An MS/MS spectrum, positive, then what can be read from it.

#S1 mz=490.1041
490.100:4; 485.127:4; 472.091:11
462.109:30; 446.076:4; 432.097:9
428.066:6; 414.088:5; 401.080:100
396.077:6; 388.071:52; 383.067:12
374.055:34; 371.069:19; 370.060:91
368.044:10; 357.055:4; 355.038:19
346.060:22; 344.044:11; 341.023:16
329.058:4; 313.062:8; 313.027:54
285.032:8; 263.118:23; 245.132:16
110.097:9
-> Mass differences fit CO to 462.109. Fragments with one fitting formula: 110.097 C7H12N+. Formula: undetermined. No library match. Observed at 4.6 min.

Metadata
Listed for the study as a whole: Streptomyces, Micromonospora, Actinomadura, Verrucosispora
Instrument: Q Exactive
Preparation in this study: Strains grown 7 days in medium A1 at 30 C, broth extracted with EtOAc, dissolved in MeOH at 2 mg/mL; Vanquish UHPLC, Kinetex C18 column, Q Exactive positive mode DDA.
Medium: medium A1
Material: bacterial culture crude extract
Extract: ethyl acetate
Method: Q Exactive, C18, positive mode
Time: 7 days
Strain: PTE-061
Data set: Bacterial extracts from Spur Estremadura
Keywords: Spur Estremadura, Bacteria, Marine bacteria
